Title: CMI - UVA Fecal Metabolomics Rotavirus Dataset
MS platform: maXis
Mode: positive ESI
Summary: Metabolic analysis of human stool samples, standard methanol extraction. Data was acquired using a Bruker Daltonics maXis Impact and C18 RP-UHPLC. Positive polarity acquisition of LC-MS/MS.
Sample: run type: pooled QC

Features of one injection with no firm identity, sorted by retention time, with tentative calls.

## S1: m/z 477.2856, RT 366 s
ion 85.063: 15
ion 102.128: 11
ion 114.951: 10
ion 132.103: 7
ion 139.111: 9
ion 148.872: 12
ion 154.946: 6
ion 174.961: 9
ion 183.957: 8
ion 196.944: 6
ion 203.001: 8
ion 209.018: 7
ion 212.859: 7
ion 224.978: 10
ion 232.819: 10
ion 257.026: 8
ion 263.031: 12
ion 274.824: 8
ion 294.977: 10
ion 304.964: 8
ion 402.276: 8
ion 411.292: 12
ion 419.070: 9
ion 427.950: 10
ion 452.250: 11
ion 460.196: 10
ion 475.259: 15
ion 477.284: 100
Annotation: No confident formula. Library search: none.

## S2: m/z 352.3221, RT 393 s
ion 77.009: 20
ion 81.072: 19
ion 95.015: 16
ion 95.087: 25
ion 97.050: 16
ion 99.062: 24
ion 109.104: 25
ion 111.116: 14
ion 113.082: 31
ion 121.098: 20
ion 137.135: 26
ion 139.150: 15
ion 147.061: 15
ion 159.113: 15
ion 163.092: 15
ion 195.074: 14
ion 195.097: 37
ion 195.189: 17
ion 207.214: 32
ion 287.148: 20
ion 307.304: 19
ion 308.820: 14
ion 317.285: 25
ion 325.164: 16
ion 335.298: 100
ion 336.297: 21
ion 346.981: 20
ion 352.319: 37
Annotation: Ion formula probably C22H42NO2+. Some main peaks are unassigned, so the spectrum may be mixed.

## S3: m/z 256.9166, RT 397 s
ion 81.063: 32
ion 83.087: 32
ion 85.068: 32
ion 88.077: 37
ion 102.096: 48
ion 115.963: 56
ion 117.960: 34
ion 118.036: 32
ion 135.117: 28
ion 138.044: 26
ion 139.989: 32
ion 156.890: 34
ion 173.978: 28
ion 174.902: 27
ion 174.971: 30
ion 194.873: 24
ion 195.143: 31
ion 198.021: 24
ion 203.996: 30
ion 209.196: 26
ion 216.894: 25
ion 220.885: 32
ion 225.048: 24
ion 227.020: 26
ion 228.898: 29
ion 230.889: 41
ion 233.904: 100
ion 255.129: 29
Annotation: No confident formula. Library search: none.
